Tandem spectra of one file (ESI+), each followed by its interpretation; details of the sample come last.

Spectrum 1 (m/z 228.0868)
	228.0866; 999 <C10H14NO5+ (precursor)>
	142.0499; 260 <C6H8NO3+ (C4H6O2 lost)>
	87.0445; 181 <C4H7O2+>
	210.0764; 60 <C10H12NO4+ (H2O lost)>
	182.0813; 23 <C9H12NO3+ (CH2O2 lost)>
	181.9507; 12
	163.9395; 12
	129.9794; 11
	164.0696; 9
	68.9132; 9
	84.0449; 9
	196.0601; 8
	111.9684; 8
	205.0014; 7
Call: Likely formula C10H13NO5 ([M+H]+, ion C10H14NO5+). RT = 83 s

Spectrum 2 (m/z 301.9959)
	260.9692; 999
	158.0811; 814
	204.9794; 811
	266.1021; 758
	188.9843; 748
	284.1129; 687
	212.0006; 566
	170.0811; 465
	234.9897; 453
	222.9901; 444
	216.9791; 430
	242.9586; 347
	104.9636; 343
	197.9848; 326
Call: No annotation. RT = 85 s

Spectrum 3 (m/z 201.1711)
	201.1710; 999 <C9H21N4O+ (precursor)>
	184.1444; 292 <C9H18N3O+ (NH3 lost)>
	142.1227; 197 <C8H16NO+ (CH5N3 lost)>
	177.9564; 115
	155.9746; 87
	141.1386; 77 <C8H17N2+ (CH4N2O lost)>
	153.9592; 47
	115.0868; 43 <C5H11N2O+ (C4H10N2 lost)>
	156.9831; 36
	114.1028; 33 <C5H12N3+ (C4H9NO lost)>
	159.9697; 25
	159.1493; 20 <C8H19N2O+ (CH2N2 lost)>
	177.9797; 20
	131.0534; 15
Call: Ion formula probably C9H21N4O+. The call may need more than this one scan. RT = 94 s.
Possible structures for C9H20N4O [M+H]+ (probability): N-[4-(diaminomethylideneamino)butyl]butanamide, CCCC(=O)NCCCCNC(=N)N: 15%; other: 85%

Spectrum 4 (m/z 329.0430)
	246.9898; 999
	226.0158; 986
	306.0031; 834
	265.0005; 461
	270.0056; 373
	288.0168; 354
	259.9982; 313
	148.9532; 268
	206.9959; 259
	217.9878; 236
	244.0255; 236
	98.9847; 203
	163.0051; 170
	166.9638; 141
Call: Likely iron adduct ion: FeC11H17N2O6+. RT = 97 s

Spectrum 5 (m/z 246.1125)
	121.0649; 999 <C8H9O+>
	126.0551; 717 <C6H8NO2+>
	246.1124; 477 <C14H16NO3+ (precursor)>
	108.0447; 50 <C6H6NO+>
Call: Ion formula probably C14H16NO3+. RT = 109 s

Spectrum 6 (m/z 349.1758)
	349.1757; 999 <C18H25N2O5+ (precursor)>
	220.0967; 531 <C12H14NO3+>
	289.1544; 206 <C16H21N2O3+ (C2H4O2 lost)>
	187.0965; 88 <C9H15O4+>
	163.0387; 53 <C9H7O3+>
	169.0861; 50 <C9H13O3+>
	187.1438; 41 <C9H19N2O2+>
	291.1717; 11
Call: Likely formula C18H24N2O5 ([M+H]+, ion C18H25N2O5+). RT = 122 s.
Possible structures for C18H24N2O5 [M+H]+ (probability): O=C(O)CC1CCCN1CCCNC(=O)C=Cc1ccc(O)c(O)c1 (in silico): 9%; COC(=O)C1CCCN1CCCNC(=O)C=Cc1ccc(O)c(O)c1 (in silico): 3%; other: 88%

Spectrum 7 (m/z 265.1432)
	265.1433; 999 <C15H21O4+ (precursor)>
	247.1334; 481 <C15H19O3+ (H2O lost)>
	57.0706; 342 <C4H9+>
	203.1065; 340 <C13H15O2+ (C2H6O2 lost)>
	109.0287; 302 <C6H5O2+>
	175.0755; 270 <C11H11O2+ (C4H10O2 lost)>
	135.0806; 264 <C9H11O+>
	85.0654; 251 <C5H9O+>
	229.1231; 208 <C15H17O2+ (2 H2O lost)>
	201.1274; 204 <C14H17O+ (CH2O2 + H2O lost)>
	187.1112; 190 <C13H15O+ (C2H6O3 lost)>
	217.1225; 180 <C14H17O2+ (CH4O2 lost)>
	175.1114; 174 <C12H15O+ (C3H6O3 lost)>
	165.0910; 164 <C10H13O2+>
Call: Likely formula C15H20O4 ([M+H]+, ion C15H21O4+). RT = 139 s

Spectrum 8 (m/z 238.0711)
	142.0499; 999 <C6H8NO3+ (C5H4O2 lost)>
	114.0552; 199 <C5H8NO2+>
	238.0708; 115 <C11H12NO5+ (precursor)>
	164.0706; 111 <C9H10NO2+ (C2H2O3 lost)>
	192.0654; 73 <C10H10NO3+ (CH2O2 lost)>
	170.0448; 70 <C7H8NO4+ (C4H4O lost)>
	84.0450; 47 <C4H6NO+>
Call: [M+H]+ of C11H11NO5; best candidate, uncertain: O=C(CN1C(=O)CCC1C(=O)O)c1ccco1. RT = 144 s.
Possible structures for C11H11NO5 [M+H]+ (probability): O=C(CN1C(=O)CCC1C(=O)O)c1ccco1: 68%; other: 32%

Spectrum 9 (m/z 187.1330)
	81.0704; 999 <C6H9+>
	151.1117; 329 <C10H15O+ (2 H2O lost)>
	71.0497; 316 <C4H7O+>
	123.1170; 302 <C9H15+ (CH2O2 + H2O lost)>
	109.1014; 235 <C8H13+ (C2H6O3 lost)>
	169.1222; 205 <C10H17O2+ (H2O lost)>
	107.0857; 175 <C8H11+ (C2H8O3 lost)>
	139.1116; 172 <C9H15O+ (CH4O2 lost)>
	116.9518; 128
	111.1170; 120 <C8H15+ (C2H4O3 lost)>
	134.9624; 120
	69.0705; 118 <C5H9+>
	157.1225; 113 <C9H17O2+ (CH2O lost)>
	163.9645; 99
Call: Likely formula C10H18O3 ([M+H]+, ion C10H19O3+). RT = 160 s

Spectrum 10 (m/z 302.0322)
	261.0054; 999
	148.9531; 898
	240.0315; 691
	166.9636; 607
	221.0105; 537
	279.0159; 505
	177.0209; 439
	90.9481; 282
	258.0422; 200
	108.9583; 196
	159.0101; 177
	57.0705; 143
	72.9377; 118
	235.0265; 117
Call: Likely iron adduct ion: FeC10H16NO6+. RT = 172 s

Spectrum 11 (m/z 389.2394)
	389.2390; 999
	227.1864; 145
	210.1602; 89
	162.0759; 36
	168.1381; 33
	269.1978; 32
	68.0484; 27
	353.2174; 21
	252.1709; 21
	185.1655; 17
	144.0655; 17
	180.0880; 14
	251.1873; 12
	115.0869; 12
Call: Precursor loses 2 H2O to 353.2174, C6H10O5 to 227.1864. Fragments with one fitting formula: 168.1381 C10H18NO+, 162.0759 C6H12NO4+, 144.0655 C6H10NO3+, 115.0869 C5H11N2O+. Formula candidates: C17H33N4O6+ (76% of fragment height). RT = 184 s

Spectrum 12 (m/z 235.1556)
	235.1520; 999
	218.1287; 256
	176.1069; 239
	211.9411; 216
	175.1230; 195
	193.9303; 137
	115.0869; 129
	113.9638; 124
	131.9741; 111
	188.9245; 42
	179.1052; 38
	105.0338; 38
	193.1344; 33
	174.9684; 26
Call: Precursor loses NH3 to 218.1287. Fragments with one fitting formula: 115.0869 C5H11N2O+. RT = 232 s

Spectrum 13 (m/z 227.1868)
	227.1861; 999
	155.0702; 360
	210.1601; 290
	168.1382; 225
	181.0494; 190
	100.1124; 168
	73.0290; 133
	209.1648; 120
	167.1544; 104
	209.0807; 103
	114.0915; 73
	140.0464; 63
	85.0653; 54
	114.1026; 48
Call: Precursor loses NH3 to 210.1601. Fragments with one fitting formula: 168.1382 C10H18NO+, 167.1544 C10H19N2+, 114.1026 C5H12N3+, 114.0915 C6H12NO+, 100.1124 C6H14N+. RT = 293 s

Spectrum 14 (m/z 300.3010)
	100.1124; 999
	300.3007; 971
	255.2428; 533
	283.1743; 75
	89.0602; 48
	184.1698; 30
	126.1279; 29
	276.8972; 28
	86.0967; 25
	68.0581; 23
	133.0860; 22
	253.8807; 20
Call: Precursor loses C2H7N to 255.2428. Formula candidates: C17H38N3O+ (54% of fragment height). If right, neutral C17H37N3O, [M+H]+. If C17H38N3O+: peaks explained: 255.2428 C15H31N2O+, 100.1124 C6H14N+. RT = 301 s

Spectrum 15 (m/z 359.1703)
	197.1172; 999 <C11H17O3+>
	179.1069; 135 <C11H15O2+>
	85.0289; 101 <C4H5O2+>
	135.1168; 68 <C10H15+>
	359.1718; 58 <C17H27O8+ (precursor)>
	127.0389; 33
	145.0495; 28
	161.0963; 25
	313.1068; 20
Call: [M+H]+ of C17H26O8; a weak lead is CC1(C)CC(OC2OC(CO)C(O)C(O)C2O)CC2(C)OC(=O)C=C12 or something close to it. Class: Organooxygen compounds. RT = 324 s.
Possible structures for C17H26O8 [M+H]+ (probability): CC1(C)CC(OC2OC(CO)C(O)C(O)C2O)CC2(C)OC(=O)C=C12: 62%; other: 38%

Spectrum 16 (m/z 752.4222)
	734.4107; 999 <C39H60NO12+ (H2O lost)>
	98.0968; 357 <C6H12N+>
	752.4208; 266 <C39H62NO13+ (precursor)>
	311.2000; 74 <C21H27O2+>
	84.0814; 57 <C5H10N+>
	97.0021; 55
	124.1122; 52 <C8H14N+>
	329.2105; 36
	85.0291; 33
	129.0550; 26
	634.9218; 26
	390.7350; 25
	245.8862; 22
Call: Ion formula probably C39H62NO13+. Class: Steroids and steroid derivatives. RT = 360 s

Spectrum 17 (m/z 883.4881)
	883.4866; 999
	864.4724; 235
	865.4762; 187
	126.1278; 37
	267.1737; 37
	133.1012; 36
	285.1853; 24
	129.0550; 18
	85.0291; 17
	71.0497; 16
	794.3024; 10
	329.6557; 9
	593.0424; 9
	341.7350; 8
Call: Precursor loses H2O to 865.4762. Fragments with one fitting formula: 133.1012 C10H13+, 129.0550 C6H9O3+, 126.1278 C8H16N+, 71.0497 C4H7O+. RT = 373 s

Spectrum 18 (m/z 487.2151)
	487.2147; 999 <C21H36NaO11+ (precursor)>
	333.0790; 289 <C11H18NaO10+>
	335.0945; 116 <C11H20NaO10+>
	67.7868; 20
Call: [M+Na]+ of C21H36O11; a weak lead is C=CC(C)(CCC=C(C)CO)OC1OC(COC2OCC(O)(CO)C2O)C(O)C(O)C1O or something close to it. RT = 382 s.
Possible structures for C21H36O11 [M+Na]+ (probability): C=CC(C)(CCC=C(C)CO)OC1OC(COC2OCC(O)C(O)C2O)C(O)C(O)C1O: 8%; C=CC(C)(CCC=C(C)CO)OC1OC(COC2OCC(O)(CO)C2O)C(O)C(O)C1O: 5%; other: 87%

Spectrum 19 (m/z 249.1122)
	249.1120; 999 <C14H17O4+ (precursor)>
	231.1378; 113
	187.0757; 76 <C12H11O2+ (C2H6O2 lost)>
	189.0910; 57 <C12H13O2+ (C2H4O2 lost)>
	159.0805; 51 <C11H11O+ (C3H6O3 lost)>
	203.1429; 43
	204.0789; 40 <C12H12O3+•>
	161.0960; 37 <C11H13O+ (C3H4O3 lost)>
	131.0858; 37 <C10H11+>
	231.1020; 33 <C14H15O3+ (H2O lost)>
	213.1276; 32
	221.1171; 29 <C13H17O3+ (CO lost)>
	68.9673; 27
	185.1321; 25
Call: Ion formula probably C14H17O4+. RT = 387 s

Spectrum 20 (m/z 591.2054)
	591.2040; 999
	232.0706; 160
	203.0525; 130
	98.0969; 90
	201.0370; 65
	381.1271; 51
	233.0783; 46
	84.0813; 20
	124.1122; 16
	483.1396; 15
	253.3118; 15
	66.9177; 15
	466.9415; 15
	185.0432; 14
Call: Fragments with one fitting formula: 124.1122 C8H14N+, 98.0969 C6H12N+, 84.0813 C5H10N+. RT = 389 s

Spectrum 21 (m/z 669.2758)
	219.1014; 999 <C13H15O3+>
	237.1122; 124 <C13H17O4+>
	85.0289; 107 <C4H5O2+>
	203.1066; 96 <C13H15O2+>
	129.0547; 80 <C6H9O3+>
	147.0654; 63 <C6H11O4+>
	553.1944; 56
	309.1174; 55 <C12H21O9+>
	507.7843; 53
	205.8846; 52
	411.9339; 51
	507.8821; 50
	301.7238; 50
	558.7747; 49
Call: Likely formula C32H44O15 ([M+H]+, ion C32H45O15+). RT = 393 s

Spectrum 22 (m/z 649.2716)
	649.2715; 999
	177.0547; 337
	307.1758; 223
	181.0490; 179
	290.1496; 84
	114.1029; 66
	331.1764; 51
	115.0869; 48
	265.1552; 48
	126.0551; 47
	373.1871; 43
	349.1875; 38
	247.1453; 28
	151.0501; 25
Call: Fragments with one fitting formula: 126.0551 C6H8NO2+, 115.0869 C5H11N2O+, 114.1029 C5H12N3+. RT = 413 s

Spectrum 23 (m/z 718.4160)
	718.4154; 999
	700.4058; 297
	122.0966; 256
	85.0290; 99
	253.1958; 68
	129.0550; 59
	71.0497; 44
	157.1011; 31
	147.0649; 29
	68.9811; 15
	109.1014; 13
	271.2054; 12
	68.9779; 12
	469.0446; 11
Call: Precursor loses H2O to 700.4058. Fragments with one fitting formula: 157.1011 C12H13+, 129.0550 C6H9O3+, 122.0966 C8H12N+. RT = 427 s

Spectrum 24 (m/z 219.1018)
	219.1014; 999 <C13H15O3+ (precursor)>
	201.1637; 777
	145.1011; 407 <C11H13+ (C2H2O3 lost)>
	189.0911; 404 <C12H13O2+ (CH2O lost)>
	159.1167; 356
	201.0910; 163 <C13H13O2+ (H2O lost)>
	133.1012; 131 <C10H13+ (C3H2O3 lost)>
	161.1324; 122
	95.0859; 121 <C7H11+>
	131.0855; 106 <C10H11+ (C3H4O3 lost)>
	159.0805; 105 <C11H11O+ (C2H4O2 lost)>
	163.1116; 97 <C11H15O+ (C2O2 lost)>
	107.0859; 94 <C8H11+>
	173.1325; 82
Call: Ion formula C13H15O3+; adduct and structure open. RT = 432 s

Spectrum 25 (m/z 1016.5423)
	1016.5405; 999 <C50H82NO20+ (precursor)>
	394.3098; 726 <C27H40NO+>
	251.1809; 141
	998.5197; 124
	85.0293; 82 <C4H5O2+>
	376.3026; 75
	97.0031; 57
	114.0917; 57 <C6H12NO+>
	412.3223; 52 <C27H42NO2+>
	394.3562; 46
	126.1282; 39 <C8H16N+>
	887.3740; 37
	269.1900; 35 <C19H25O+>
	87.0445; 34 <C4H7O2+>
Call: Likely formula C50H81NO20 ([M+H]+, ion C50H82NO20+). RT = 441 s

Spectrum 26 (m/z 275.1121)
	275.1123; 999 <C12H19O7+ (precursor)>
	113.0599; 918 <C6H9O2+>
	69.0341; 477 <C4H5O+>
	111.0445; 424 <C6H7O2+>
	83.0496; 358 <C5H7O+>
	85.0288; 353 <C4H5O2+>
	95.0495; 338 <C6H7O+>
	129.0546; 331 <C6H9O3+>
	117.0547; 229 <C5H9O3+>
	73.0289; 214 <C3H5O2+>
	257.1012; 187
	99.0444; 154 <C5H7O2+>
	147.0653; 146 <C6H11O4+>
	109.0286; 145 <C6H5O2+>
Call: Ion formula probably C12H19O7+. RT = 452 s

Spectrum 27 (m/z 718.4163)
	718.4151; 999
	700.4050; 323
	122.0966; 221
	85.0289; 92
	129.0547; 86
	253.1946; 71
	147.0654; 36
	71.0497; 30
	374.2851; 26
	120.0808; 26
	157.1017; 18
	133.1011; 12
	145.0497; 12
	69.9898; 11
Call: Precursor loses H2O to 700.4050. Formula candidates: C39H60NO11+ (89% of fragment height). If right, neutral C39H59NO11, [M+H]+. If C39H60NO11+: main product ions: 700.4050 C39H58NO10+, 374.2851 C27H36N+, 253.1946 C19H25+, 157.1017 C12H13+, 147.0654 C6H11O4+, 129.0547 C6H9O3+, 122.0966 C8H12N+, 120.0808 C8H10N+, 85.0289 C4H5O2+, 71.0497 C4H7O+. RT = 456 s

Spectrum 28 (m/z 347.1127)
	137.0597; 999 <C8H9O2+>
	299.0911; 593 <C17H15O5+ (CH4O2 lost)>
	329.1016; 439 <C18H17O6+ (H2O lost)>
	317.1017; 365 <C17H17O6+ (CH2O lost)>
	347.1122; 154 <C18H19O7+ (precursor)>
	297.0754; 151 <C17H13O5+ (CH6O2 lost)>
	149.0597; 64 <C9H9O2+>
	193.0491; 63 <C10H9O4+>
	311.0912; 49 <C18H15O5+ (2 H2O lost)>
	181.0497; 42 <C9H9O4+>
	285.0760; 35
	205.0494; 31
	253.0853; 30
	293.2102; 30
Call: [M+H]+ of C18H18O7; best candidate, uncertain: COc1cc(C2Oc3c(OC)cc(C(=O)O)cc3C2CO)ccc1O. RT = 479 s.
Possible structures for C18H18O7 [M+H]+ (probability): COc1cc(C2Oc3c(OC)cc(C(=O)O)cc3C2CO)ccc1O: 52%; other: 48%

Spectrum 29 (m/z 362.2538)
	309.2052; 999
	85.0289; 746 <C4H5O2+>
	291.1953; 707 <C18H27O3+ (H9NO3 lost)>
	71.0498; 385 <C4H7O+>
	173.1173; 269 <C9H17O3+>
	137.0959; 252 <C9H13O+>
	129.0548; 236 <C6H9O3+>
	273.1846; 180 <C18H25O2+ (H11NO4 lost)>
	97.0652; 155 <C6H9O+>
	189.1121; 107 <C9H17O4+>
	81.0703; 105 <C6H9+>
	251.1639; 95 <C15H23O3+>
	121.1012; 95 <C9H13+>
	327.2167; 93 <C18H31O5+ (H2O + NH3 lost)>
Call: Likely formula C18H32O6 ([M+NH4]+, ion C18H36NO6+). RT = 494 s

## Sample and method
Sample origin: Solanum
MS platform: Q Exactive Plus
Study design: Herbarium leaf specimens from 15 Solanum species were profiled by untargeted LC-MS/MS. The design is a survey of species chemistry, with no treatment groups.
Preparation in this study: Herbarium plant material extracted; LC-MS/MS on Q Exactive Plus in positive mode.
Material: herbarium plant specimen
Method: positive mode, Q Exactive Plus
Title: RFA Herbarium Solanum samples 2018
